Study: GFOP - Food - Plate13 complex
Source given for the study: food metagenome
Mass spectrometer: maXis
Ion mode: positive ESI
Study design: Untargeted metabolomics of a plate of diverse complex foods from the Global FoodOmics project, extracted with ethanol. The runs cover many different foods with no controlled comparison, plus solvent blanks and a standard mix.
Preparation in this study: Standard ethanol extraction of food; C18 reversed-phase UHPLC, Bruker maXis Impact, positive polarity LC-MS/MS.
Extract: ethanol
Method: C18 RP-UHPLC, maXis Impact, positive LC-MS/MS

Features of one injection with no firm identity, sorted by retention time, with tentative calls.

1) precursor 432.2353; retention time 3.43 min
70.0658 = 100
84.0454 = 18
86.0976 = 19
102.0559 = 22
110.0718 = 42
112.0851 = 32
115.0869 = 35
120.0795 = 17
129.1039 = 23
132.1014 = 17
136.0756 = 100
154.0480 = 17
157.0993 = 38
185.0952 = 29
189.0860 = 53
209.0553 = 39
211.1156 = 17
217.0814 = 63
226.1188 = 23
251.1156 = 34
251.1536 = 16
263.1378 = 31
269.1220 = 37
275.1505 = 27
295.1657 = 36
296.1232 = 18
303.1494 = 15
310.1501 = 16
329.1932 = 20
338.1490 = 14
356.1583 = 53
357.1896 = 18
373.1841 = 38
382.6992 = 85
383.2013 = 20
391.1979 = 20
By mass alone: 136.0756 C8H10NO+, 115.0869 C5H11N2O+, 70.0658 C4H8N+. Possible markers: 136.0756 (tyrosine immonium), 70.0658 (proline immonium).

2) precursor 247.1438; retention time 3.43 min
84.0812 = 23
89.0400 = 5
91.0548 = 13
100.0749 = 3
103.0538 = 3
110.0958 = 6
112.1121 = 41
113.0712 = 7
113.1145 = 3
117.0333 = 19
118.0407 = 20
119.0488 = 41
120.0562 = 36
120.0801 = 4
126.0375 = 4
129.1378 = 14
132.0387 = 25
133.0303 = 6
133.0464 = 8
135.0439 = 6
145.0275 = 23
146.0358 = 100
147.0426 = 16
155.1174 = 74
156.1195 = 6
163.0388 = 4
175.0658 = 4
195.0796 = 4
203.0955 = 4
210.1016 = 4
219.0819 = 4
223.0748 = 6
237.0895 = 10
Ranked ion formulas (unconfirmed): C14H19N2O2+, score 0.72. Under C14H19N2O2+: fragments: 155.1174 C8H15N2O+, 145.0275 C9H5O2+, 135.0439 C8H7O2+, 119.0488 C8H7O+, 117.0333 C8H5O+, 113.0712 C5H9N2O+, 112.1121 C7H14N+, 110.0958 C7H12N+, 91.0548 C7H7+, 84.0812 C5H10N+.

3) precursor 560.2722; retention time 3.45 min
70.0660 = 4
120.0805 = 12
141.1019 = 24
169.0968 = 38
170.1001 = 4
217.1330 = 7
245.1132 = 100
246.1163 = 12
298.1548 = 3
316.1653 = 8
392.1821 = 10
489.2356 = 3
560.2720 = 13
Likely CC(N)C(=O)N1CCCC1C(=O)NC(Cc1ccccc1)C(=O)N1CCCC1C(=O)NC(CCC(=O)O)C(=O)O or a close isomer (C27H37N5O8, [M+H]+). Class: Polypeptides.
Structure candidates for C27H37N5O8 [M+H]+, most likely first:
CC(N)C(=O)N1CCCC1C(=O)NC(Cc1ccccc1)C(=O)N1CCCC1C(=O)NC(CCC(=O)O)C(=O)O: 0.78
something else: 0.22
Assigned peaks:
120.0805: C8H10N+
141.1019: C7H13N2O+
169.0968: C8H13N2O2+
217.1330: C13H17N2O+
245.1132: C10H17N2O5+
316.1653: C17H22N3O3+
560.2720: C27H38N5O8+ (precursor)

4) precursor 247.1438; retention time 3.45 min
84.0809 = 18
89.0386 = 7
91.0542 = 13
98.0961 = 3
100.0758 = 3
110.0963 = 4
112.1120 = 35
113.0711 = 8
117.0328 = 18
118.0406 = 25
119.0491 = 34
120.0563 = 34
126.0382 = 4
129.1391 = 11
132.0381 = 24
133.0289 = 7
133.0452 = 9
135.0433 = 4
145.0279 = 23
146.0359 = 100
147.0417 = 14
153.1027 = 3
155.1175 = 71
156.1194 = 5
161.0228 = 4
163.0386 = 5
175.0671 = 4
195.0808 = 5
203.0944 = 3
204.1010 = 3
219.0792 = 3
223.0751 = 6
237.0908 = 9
Ranked ion formulas (unconfirmed): C14H19N2O2+, score 0.72. Under C14H19N2O2+: main product ions: 155.1175 C8H15N2O+, 145.0279 C9H5O2+, 135.0433 C8H7O2+, 133.0289 C8H5O2+, 119.0491 C8H7O+, 117.0328 C8H5O+, 113.0711 C5H9N2O+, 112.1120 C7H14N+, 110.0963 C7H12N+, 91.0542 C7H7+, 89.0386 C7H5+, 84.0809 C5H10N+.

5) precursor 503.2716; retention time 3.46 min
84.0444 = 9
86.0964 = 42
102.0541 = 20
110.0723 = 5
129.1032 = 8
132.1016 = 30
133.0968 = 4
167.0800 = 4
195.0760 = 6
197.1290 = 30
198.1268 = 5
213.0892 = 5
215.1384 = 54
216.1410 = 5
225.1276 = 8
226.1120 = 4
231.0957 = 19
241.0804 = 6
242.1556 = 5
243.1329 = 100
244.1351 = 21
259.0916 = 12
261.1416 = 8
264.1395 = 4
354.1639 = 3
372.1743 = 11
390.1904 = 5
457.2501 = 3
Tentatively CC(C)CC(N)C(=O)NC(CCC(=O)O)C(=O)NC(CCC(=O)O)C(=O)NC(CC(C)C)C(=O)O or a related isomer (C22H38N4O9, [M+H]+). Class: Polypeptides.
Structure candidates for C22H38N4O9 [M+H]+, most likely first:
CC(C)CC(N)C(=O)NC(CCC(=O)O)C(=O)NC(CCC(=O)O)C(=O)NC(CC(C)C)C(=O)O: 0.34
something else: 0.66
Assigned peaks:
84.0444: C4H6NO+
86.0964: C5H12N+
102.0541: C4H8NO2+
132.1016: C6H14NO2+
195.0760: C9H11N2O3+
197.1290: C10H17N2O2+
198.1268: C14H16N+
215.1384: C10H19N2O3+
225.1276: C16H17O+
231.0957: C9H15N2O5+
241.0804: C10H13N2O5+
243.1329: C11H19N2O4+
259.0916: C10H15N2O6+
372.1743: C16H26N3O7+
390.1904: C21H28NO6+

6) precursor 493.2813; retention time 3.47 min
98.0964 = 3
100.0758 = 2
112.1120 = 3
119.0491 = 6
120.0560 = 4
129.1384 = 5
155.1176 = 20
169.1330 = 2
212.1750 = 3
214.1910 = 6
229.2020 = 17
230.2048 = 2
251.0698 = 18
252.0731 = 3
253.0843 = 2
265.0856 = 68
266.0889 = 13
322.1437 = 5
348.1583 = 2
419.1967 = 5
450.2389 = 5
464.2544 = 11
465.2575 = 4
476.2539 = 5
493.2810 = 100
Tentatively O=C1C2c3cc(ccc3OC2c2ccc(O)cc2)C2CC(O)=NCCCN1CCCCNCCCN2 or a related isomer (C28H36N4O4, [M+H]+).
Structure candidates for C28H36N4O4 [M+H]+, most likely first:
O=C1C2c3cc(ccc3OC2c2ccc(O)cc2)C2CC(O)=NCCCN1CCCCNCCCN2: 0.35
O=C1CC2NCCCNCCCCN(CCCN1)C(=O)C=Cc1ccc(O)c(c1)Oc1ccc2cc1: 0.12
O=C1CC2NCCCNCCCCN(CCCN1)C(=O)C1c3c(cccc32)OC1c1ccc(O)cc1: 0.11
O=C1CC2NCCCCNCCCN(CCCN1)C(=O)C1c3cc2ccc3OC1c1ccc(O)cc1: 0.06
something else: 0.36
Assigned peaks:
98.0964: C6H12N+
112.1120: C7H14N+
119.0491: C8H7O+
120.0560: C6H6N3+
129.1384: C7H17N2+
155.1176: C8H15N2O+
212.1750: C11H22N3O+
214.1910: C11H24N3O+
229.2020: C11H25N4O+
251.0698: C16H11O3+
265.0856: C17H13O3+
322.1437: C20H20NO3+
419.1967: C25H27N2O4+ (C3H10N2 lost)
450.2389: C26H32N3O4+ (C2H5N lost)
464.2544: C27H34N3O4+ (CH3N lost)
476.2539: C28H34N3O4+ (NH3 lost)
493.2810: C28H37N4O4+ (precursor)

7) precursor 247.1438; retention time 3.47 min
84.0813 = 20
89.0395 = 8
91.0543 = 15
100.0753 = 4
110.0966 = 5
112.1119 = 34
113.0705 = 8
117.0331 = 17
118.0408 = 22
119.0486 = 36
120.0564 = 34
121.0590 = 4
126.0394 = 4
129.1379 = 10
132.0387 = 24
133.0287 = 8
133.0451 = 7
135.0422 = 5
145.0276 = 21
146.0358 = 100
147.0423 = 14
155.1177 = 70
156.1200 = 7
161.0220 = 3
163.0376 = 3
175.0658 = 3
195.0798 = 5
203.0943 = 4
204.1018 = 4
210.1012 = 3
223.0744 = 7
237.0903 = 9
Ranked ion formulas (unconfirmed): C14H19N2O2+, score 0.70. Under C14H19N2O2+: assigned ions: 204.1018 C12H14NO2+, 155.1177 C8H15N2O+, 145.0276 C9H5O2+, 133.0287 C8H5O2+, 119.0486 C8H7O+, 117.0331 C8H5O+, 113.0705 C5H9N2O+, 112.1119 C7H14N+, 110.0966 C7H12N+, 100.0753 C5H10NO+, 91.0543 C7H7+, 84.0813 C5H10N+.

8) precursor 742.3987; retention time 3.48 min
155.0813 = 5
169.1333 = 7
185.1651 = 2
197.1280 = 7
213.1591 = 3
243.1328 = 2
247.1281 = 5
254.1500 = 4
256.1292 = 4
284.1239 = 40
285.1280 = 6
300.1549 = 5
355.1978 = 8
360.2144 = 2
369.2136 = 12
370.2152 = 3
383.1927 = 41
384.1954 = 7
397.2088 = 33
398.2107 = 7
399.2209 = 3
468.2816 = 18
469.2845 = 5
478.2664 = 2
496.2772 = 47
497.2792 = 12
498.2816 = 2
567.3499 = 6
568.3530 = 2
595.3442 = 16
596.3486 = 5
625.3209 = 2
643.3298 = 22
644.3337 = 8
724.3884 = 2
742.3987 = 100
Tentatively CCC(C)C(NC(=O)C(CCC(=O)O)NC(=O)CNC(=O)C1CCCN1C(=O)C(N)C(C)C)C(=O)NC(C(=O)NC(CCC(=O)O)C(=O)O)C(C)C or a related isomer (C33H55N7O12, [M+H]+).
Structure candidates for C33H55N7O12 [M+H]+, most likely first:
CCC(C)C(NC(=O)C(CCC(=O)O)NC(=O)CNC(=O)C1CCCN1C(=O)C(N)C(C)C)C(=O)NC(C(=O)NC(CCC(=O)O)C(=O)O)C(C)C: 0.62
CC(C)CC(NC(=O)C(CCC(=O)O)NC(=O)CNC(=O)C1CCCN1C(=O)C(N)C(C)C)C(=O)NC(C(=O)NC(CCC(=O)O)C(=O)O)C(C)C (in silico): 0.03
something else: 0.35
Assigned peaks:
155.0813: C7H11N2O2+
169.1333: C9H17N2O+
185.1651: C10H21N2O+
197.1280: C10H17N2O2+
213.1591: C11H21N2O2+
243.1328: C11H19N2O4+
254.1500: C12H20N3O3+
355.1978: C16H27N4O5+
383.1927: C17H27N4O6+
496.2772: C23H38N5O7+
643.3298: C28H47N6O11+ (C5H9NO lost)
724.3884: C33H54N7O11+ (H2O lost)
742.3987: C33H56N7O12+ (precursor)

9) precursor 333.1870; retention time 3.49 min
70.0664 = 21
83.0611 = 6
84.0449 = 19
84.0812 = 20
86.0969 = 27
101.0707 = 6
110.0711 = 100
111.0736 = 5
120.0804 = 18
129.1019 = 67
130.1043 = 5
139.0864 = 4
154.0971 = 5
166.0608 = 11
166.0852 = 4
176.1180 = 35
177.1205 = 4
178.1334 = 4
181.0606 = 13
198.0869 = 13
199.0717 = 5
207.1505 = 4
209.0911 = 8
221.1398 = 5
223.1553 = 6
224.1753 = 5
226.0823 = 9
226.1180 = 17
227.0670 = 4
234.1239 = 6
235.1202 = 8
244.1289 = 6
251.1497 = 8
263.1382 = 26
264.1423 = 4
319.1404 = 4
By mass alone: 120.0804 C8H10N+, 101.0707 C4H9N2O+, 86.0969 C5H12N+, 84.0812 C5H10N+, 84.0449 C4H6NO+, 83.0611 C4H7N2+. Possible markers: 120.0804 (phenylalanine immonium), 86.0969 (leucine or isoleucine immonium), 84.0812 (lysine or pipecolate immonium).

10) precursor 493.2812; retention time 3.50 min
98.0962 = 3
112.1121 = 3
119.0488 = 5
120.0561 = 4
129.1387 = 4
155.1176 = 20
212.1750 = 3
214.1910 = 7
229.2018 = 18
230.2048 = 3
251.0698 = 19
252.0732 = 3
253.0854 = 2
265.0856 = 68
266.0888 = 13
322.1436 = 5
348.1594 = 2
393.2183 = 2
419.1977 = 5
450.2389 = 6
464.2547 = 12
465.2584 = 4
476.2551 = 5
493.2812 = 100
Tentatively O=C1C2c3cc(ccc3OC2c2ccc(O)cc2)C2CC(O)=NCCCN1CCCCNCCCN2 or a related isomer (C28H36N4O4, [M+H]+).
Structure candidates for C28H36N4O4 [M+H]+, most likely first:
O=C1C2c3cc(ccc3OC2c2ccc(O)cc2)C2CC(O)=NCCCN1CCCCNCCCN2: 0.35
O=C1CC2NCCCNCCCCN(CCCN1)C(=O)C=Cc1ccc(O)c(c1)Oc1ccc2cc1: 0.12
O=C1CC2NCCCNCCCCN(CCCN1)C(=O)C1c3c(cccc32)OC1c1ccc(O)cc1: 0.11
O=C1CC2NCCCCNCCCN(CCCN1)C(=O)C1c3cc2ccc3OC1c1ccc(O)cc1: 0.06
something else: 0.36
Assigned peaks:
119.0488: C8H7O+
120.0561: C6H6N3+
129.1387: C7H17N2+
155.1176: C8H15N2O+
212.1750: C11H22N3O+
214.1910: C11H24N3O+
229.2018: C11H25N4O+
251.0698: C16H11O3+
265.0856: C17H13O3+
322.1436: C20H20NO3+
419.1977: C25H27N2O4+ (C3H10N2 lost)
450.2389: C26H32N3O4+ (C2H5N lost)
464.2547: C27H34N3O4+ (CH3N lost)
476.2551: C28H34N3O4+ (NH3 lost)
493.2812: C28H37N4O4+ (precursor)

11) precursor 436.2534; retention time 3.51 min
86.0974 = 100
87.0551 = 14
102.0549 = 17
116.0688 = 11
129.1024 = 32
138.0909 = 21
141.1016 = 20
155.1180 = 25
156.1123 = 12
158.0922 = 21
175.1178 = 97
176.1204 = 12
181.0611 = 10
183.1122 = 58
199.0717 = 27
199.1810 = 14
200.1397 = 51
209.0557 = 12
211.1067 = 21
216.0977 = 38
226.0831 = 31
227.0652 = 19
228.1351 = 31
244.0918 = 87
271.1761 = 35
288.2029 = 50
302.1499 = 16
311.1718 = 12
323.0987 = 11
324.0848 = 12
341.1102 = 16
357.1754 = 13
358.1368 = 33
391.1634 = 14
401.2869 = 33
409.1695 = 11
By mass alone: 156.1123 C7H14N3O+, 155.1180 C8H15N2O+, 129.1024 C6H13N2O+, 102.0549 C4H8NO2+, 87.0551 C3H7N2O+.

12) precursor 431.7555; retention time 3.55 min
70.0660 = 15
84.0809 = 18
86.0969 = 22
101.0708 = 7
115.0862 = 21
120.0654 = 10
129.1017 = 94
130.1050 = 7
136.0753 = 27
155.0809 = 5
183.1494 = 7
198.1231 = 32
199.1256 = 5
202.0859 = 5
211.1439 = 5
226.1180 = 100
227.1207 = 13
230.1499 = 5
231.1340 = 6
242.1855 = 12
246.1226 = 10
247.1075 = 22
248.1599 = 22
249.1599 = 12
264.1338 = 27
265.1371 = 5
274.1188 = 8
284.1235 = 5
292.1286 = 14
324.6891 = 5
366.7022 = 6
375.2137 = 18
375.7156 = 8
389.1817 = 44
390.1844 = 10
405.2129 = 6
By mass alone: 120.0654 C4H10NO3+, 115.0862 C5H11N2O+, 101.0708 C4H9N2O+, 86.0969 C5H12N+, 84.0809 C5H10N+. Possible markers: 86.0969 (leucine or isoleucine immonium), 84.0809 (lysine or pipecolate immonium).

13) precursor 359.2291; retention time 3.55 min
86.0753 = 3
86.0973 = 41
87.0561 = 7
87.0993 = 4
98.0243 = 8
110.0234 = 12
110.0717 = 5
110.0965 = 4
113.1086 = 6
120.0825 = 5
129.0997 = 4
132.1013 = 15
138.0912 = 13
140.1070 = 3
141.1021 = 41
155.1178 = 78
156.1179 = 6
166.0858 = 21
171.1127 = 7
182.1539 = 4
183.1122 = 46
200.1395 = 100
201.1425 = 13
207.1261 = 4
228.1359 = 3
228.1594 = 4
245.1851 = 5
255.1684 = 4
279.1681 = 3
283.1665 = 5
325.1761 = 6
C16H31N4O5+; most likely C16H30N4O5 as [M+H]+. No structure assigned. Class: Polypeptides.
Structure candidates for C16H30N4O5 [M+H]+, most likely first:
Asn-Leu-Leu, CC(C)CC(NC(=O)C(CC(C)C)NC(=O)C(N)CC(N)=O)C(=O)O: 0.30
something else: 0.70
Assigned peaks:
98.0243: C4H4NO2+
110.0234: C5H4NO2+
110.0717: C5H8N3+
132.1013: C6H14NO2+
138.0912: C8H12NO+
141.1021: C7H13N2O+
155.1178: C8H15N2O+
166.0858: C9H12NO2+
171.1127: C8H15N2O2+
183.1122: C9H15N2O2+
200.1395: C9H18N3O2+
228.1594: C12H22NO3+
245.1851: C12H25N2O3+

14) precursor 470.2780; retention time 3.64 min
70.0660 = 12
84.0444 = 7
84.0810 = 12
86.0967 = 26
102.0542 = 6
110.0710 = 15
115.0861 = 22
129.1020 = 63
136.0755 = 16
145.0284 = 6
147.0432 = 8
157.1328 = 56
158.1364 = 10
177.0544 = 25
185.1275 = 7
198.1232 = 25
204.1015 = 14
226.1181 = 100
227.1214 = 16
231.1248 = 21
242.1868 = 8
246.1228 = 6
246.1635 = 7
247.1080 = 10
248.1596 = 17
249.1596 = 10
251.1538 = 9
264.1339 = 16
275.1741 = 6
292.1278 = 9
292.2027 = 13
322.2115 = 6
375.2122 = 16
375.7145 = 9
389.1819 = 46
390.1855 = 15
By mass alone: 136.0755 C8H10NO+, 115.0861 C5H11N2O+, 102.0542 C4H8NO2+, 86.0967 C5H12N+, 84.0810 C5H10N+, 84.0444 C4H6NO+. Possible markers: 136.0755 (tyrosine immonium), 86.0967 (leucine or isoleucine immonium).

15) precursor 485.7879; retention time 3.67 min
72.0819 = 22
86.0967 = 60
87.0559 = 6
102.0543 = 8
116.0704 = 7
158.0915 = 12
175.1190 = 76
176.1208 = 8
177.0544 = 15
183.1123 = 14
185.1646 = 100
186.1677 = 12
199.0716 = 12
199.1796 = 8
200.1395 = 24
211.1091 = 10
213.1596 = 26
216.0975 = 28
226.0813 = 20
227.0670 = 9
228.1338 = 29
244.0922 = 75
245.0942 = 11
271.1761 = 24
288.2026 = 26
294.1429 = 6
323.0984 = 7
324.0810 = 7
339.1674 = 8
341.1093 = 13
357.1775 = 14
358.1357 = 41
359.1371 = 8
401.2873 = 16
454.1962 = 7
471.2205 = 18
By mass alone: 158.0915 C6H12N3O2+, 116.0704 C5H10NO2+, 102.0543 C4H8NO2+, 87.0559 C3H7N2O+, 86.0967 C5H12N+. Possible markers: 86.0967 (leucine or isoleucine immonium).

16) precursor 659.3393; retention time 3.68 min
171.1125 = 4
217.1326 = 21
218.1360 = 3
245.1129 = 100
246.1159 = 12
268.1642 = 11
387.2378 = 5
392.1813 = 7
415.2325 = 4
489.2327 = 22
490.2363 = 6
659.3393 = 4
Likely CC(NC(=O)C(N)C(C)C)C(=O)N1CCCC1C(=O)NC(Cc1ccccc1)C(=O)N1CCCC1C(=O)NC(CCC(=O)O)C(=O)O or a close isomer (C32H46N6O9, [M+H]+). Class: Carboxylic acids and derivatives.
Structure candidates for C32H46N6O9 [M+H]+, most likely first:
CC(NC(=O)C(N)C(C)C)C(=O)N1CCCC1C(=O)NC(Cc1ccccc1)C(=O)N1CCCC1C(=O)NC(CCC(=O)O)C(=O)O: 0.80
something else: 0.20
Assigned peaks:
217.1326: C13H17N2O+
268.1642: C13H22N3O3+
392.1813: C19H26N3O6+
489.2327: C24H33N4O7+
659.3393: C32H47N6O9+ (precursor)
